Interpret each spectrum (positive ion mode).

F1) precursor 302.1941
102.0914 100 C5H12NO+
302.1969 51 C15H28NO5+ precursor
86.0965 32 C5H12N+
144.1020 25 C7H14NO2+
123.1168 25 C9H15+
203.0225 21
219.9695 17
84.0809 17 C5H10N+
185.1650 16
258.1124 15
72.0810 15 C4H10N+
256.1296 13 C13H20O5+•
70.0654 12 C4H8N+
221.0335 9
Assignment: Tentative composition C15H28NO5+. This scan alone may not settle the call. tR 0.6 min.
Chance of each structure for C15H27NO5 [M+H]+: CC1(C)CC(OC(=O)CCC(=O)O)CC(C)(C)N1CCO (40%); CC1(C)CC(O)CC(C)(C)N1CCOC(=O)CCC(=O)O (3%); something else (57%)

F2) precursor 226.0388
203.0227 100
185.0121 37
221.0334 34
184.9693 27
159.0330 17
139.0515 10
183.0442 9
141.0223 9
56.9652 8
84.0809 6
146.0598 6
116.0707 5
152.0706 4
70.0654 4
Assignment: Likely metal adduct ion. tR 0.6 min.

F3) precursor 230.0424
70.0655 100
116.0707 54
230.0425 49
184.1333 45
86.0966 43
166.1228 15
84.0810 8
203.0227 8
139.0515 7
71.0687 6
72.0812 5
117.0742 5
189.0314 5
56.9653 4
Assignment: The ion is C10H9NNaO4+. Another ion of the same compound would help confirm this. tR 0.7 min.

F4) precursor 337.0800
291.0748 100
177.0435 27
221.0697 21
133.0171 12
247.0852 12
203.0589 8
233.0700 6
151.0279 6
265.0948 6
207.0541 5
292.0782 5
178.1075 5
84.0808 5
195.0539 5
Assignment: Likely metal adduct ion. tR 0.7 min.

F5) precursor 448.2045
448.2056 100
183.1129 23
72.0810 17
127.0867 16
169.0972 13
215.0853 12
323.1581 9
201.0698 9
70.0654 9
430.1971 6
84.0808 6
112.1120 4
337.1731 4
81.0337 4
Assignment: Tentative formulas, best first: C26H30N3O2S+ (97% of fragment height); C20H31N3NaO7+ (96% of fragment height). The first would be C26H29N3O2S as [M+H]+. Under C26H30N3O2S+: assigned ions: 430.1971 C26H28N3OS+, 337.1731 C21H25N2S+, 323.1581 C20H23N2S+, 183.1129 C9H15N2O2+, 169.0972 C8H13N2O2+, 127.0867 C6H11N2O+, 112.1120 C7H14N+, 84.0808 C5H10N+, 81.0337 C5H5O+, 72.0810 C4H10N+, 70.0654 C4H8N+. tR 0.7 min.

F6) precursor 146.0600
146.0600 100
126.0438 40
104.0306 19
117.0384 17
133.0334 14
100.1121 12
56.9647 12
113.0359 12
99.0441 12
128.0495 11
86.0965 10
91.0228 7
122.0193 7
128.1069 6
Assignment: Tentative composition C9H8NO+. May be an in-source fragment. Some main peaks are unassigned, so the spectrum may be mixed. tR 0.7 min.

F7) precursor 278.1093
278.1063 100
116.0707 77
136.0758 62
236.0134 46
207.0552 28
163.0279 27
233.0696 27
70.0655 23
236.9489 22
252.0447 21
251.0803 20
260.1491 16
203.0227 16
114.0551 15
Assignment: Small ions: 136.0758 C8H10NO+, 116.0707 C5H10NO2+, 70.0655 C4H8N+. Often a marker: 136.0758 (tyrosine immonium), 70.0655 (proline immonium); isomers are possible. tR 0.7 min.

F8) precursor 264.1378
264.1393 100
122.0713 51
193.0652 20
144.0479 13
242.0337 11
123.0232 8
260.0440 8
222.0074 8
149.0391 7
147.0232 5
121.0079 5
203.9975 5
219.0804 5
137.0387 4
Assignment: Tentative formulas, best first: C10H22N3O3S+ (52% of fragment height). tR 0.7 min.

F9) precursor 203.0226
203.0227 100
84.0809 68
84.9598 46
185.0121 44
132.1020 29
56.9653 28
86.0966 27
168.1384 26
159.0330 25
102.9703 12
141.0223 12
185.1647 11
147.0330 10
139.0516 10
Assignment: Reads as calcium adduct ion (CaC6H11O5+). tR 0.7 min.

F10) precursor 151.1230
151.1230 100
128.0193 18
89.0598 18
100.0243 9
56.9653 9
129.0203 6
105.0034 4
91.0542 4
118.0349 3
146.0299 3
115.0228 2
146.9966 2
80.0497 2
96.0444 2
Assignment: Tentative composition C9H15N2+. This scan alone may not settle the call. tR 0.7 min.

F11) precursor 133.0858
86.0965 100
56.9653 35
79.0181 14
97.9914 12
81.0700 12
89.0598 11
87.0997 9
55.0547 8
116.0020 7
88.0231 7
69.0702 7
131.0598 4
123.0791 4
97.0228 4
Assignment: Small ions: 89.0598 C4H9O2+, 81.0700 C6H9+, 69.0702 C5H9+, 55.0547 C4H7+. tR 0.8 min.

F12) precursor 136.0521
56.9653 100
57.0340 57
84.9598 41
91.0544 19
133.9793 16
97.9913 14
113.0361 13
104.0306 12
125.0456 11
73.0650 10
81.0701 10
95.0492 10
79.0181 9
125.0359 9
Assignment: Small ions: 95.0492 C6H7O+, 91.0544 C7H7+, 79.0181 C5H3O+, 73.0650 C4H9O+, 57.0340 C3H5O+. Often a marker: 91.0544 (benzyl or tropylium); isomers are possible. tR 0.8 min.

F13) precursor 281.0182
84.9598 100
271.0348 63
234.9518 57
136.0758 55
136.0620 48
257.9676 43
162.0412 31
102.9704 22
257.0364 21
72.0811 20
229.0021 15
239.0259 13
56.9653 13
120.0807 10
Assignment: Small ions: 72.0811 C4H10N+. tR 0.8 min.

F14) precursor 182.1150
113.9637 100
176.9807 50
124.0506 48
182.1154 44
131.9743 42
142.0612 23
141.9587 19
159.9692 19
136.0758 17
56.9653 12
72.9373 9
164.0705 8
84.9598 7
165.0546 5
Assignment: The ion is C8H17NNaO2+. Another ion of the same compound would help confirm this. tR 0.8 min.

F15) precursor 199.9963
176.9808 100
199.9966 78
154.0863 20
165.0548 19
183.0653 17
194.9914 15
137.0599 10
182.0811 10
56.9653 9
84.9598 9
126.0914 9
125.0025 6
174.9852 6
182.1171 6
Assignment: Likely inorganic or metal-containing ion. tR 0.8 min.

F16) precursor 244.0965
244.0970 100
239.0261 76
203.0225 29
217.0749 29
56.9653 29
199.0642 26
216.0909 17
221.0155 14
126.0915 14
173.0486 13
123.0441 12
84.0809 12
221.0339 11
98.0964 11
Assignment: Tentative composition C14H14NO3+. The call may need more than this one scan. tR 0.8 min.

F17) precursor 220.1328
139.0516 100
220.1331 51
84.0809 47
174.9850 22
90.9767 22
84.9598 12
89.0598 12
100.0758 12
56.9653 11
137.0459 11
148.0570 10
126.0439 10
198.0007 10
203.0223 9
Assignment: The ion is C13H18NO2+. This scan alone may not settle the call. Some main peaks are unassigned, so the spectrum may be mixed. tR 0.8 min.

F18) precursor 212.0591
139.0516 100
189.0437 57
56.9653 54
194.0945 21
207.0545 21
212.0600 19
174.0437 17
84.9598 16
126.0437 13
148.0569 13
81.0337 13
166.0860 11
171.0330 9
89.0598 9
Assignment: Small ions: 89.0598 C4H9O2+, 81.0337 C5H5O+. tR 0.8 min.

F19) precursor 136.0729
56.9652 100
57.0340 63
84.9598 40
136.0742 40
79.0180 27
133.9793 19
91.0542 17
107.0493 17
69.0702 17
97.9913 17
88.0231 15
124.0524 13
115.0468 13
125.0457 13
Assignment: Tentative composition C6H11NNaO+. Another ion of the same compound would help confirm this. Some main peaks are unassigned, so the spectrum may be mixed. tR 0.8 min.

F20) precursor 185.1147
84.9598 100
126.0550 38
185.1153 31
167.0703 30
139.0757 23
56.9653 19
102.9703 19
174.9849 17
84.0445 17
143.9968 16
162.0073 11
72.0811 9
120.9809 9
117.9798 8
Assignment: The ion is C8H18NaO3+. Another ion of the same compound would help confirm this. Some main peaks are unassigned, so the spectrum may be mixed. tR 0.9 min.

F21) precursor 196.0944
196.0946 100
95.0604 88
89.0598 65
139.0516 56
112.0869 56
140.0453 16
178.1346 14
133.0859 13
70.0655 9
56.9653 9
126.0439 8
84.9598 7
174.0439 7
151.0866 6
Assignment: The ion is C8H15NNaO3+. Another ion of the same compound would help confirm this. tR 0.9 min.

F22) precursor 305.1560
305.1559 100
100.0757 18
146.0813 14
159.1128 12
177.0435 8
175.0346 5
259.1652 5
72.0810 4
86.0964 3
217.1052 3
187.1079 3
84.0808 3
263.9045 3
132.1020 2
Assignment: Small ions: 86.0964 C5H12N+, 84.0808 C5H10N+, 72.0810 C4H10N+. Often a marker: 86.0964 (leucine or isoleucine immonium), 84.0808 (lysine or pipecolate immonium); isomers are possible. tR 0.9 min.

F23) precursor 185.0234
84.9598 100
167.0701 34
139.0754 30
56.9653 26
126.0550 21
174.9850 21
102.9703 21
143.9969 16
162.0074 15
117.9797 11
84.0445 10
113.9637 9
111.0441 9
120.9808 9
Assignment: Reads as calcium adduct ion (CaC5H9N2O3+). This scan alone may not settle the call. tR 0.9 min.

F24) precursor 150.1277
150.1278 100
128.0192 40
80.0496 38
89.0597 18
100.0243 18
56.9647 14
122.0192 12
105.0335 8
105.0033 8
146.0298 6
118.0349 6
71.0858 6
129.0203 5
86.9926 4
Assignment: Tentative composition C10H16N+. tR 0.9 min.

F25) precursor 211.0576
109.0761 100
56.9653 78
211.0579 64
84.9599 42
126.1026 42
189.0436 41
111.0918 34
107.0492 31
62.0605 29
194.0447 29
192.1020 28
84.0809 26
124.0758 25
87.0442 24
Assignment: Small ions: 87.0442 C4H7O2+, 62.0605 C2H8NO+. tR 0.9 min.

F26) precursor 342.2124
103.0390 100 C4H7O3+
297.1541 75 C12H25O8+ loss of C2H7N
89.0598 64 C4H9O2+
133.0859 43
87.0442 30 C4H7O2+
131.0704 25 C6H11O3+
177.1126 20 C8H17O4+
342.2094 16 C14H32NO8+ precursor
175.0964 15 C8H15O4+
279.1450 15 C12H23O7+ loss of C2H9NO
84.0809 14
251.1496 14 C11H23O6+ loss of C3H9NO2
269.1594 14 C11H25O7+ loss of C3H7NO
70.0654 13
Assignment: Tentatively CCOC(=O)COCCOCCOCCOCCOCCO or a related isomer (C14H28O8, [M+NH4]+). tR 0.9 min.
Chance of each structure for C14H28O8 [M+NH4]+: CCOC(=O)COCCOCCOCCOCCOCCO (42%); something else (58%)

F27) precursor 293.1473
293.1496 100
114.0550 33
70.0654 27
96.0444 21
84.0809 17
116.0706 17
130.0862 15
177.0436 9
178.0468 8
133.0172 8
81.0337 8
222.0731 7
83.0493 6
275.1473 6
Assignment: Small ions: 116.0706 C5H10NO2+, 114.0550 C5H8NO2+, 96.0444 C5H6NO+, 84.0809 C5H10N+, 83.0493 C5H7O+, 81.0337 C5H5O+, 70.0654 C4H8N+. Often a marker: 84.0809 (lysine or pipecolate immonium), 70.0654 (proline immonium); isomers are possible. tR 1.0 min.

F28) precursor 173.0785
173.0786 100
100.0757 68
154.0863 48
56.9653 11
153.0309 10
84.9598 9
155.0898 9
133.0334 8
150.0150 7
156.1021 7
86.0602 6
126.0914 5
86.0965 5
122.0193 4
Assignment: Tentative composition C6H14NaO4+. Another ion of the same compound would help confirm this. Some main peaks are unassigned, so the spectrum may be mixed. tR 1.0 min.

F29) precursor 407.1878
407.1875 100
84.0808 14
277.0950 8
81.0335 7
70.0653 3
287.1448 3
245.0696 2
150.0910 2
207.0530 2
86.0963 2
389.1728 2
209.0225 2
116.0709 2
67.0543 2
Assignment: Small ions: 116.0709 C5H10NO2+, 86.0963 C5H12N+, 84.0808 C5H10N+, 81.0335 C5H5O+, 70.0653 C4H8N+, 67.0543 C5H7+. Often a marker: 84.0808 (lysine or pipecolate immonium), 70.0653 (proline immonium); isomers are possible. tR 1.0 min.

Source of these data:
Organism: Homo sapiens
Mass spectrometer: Q Exactive
Study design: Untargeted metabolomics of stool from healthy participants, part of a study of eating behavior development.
Method: C18 RP-UHPLC, Q Exactive, positive mode
Material: stool
Extract: ethanol-water (9:1)
Clinical group: healthy
Title: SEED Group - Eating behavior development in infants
Keywords: Metabolomics
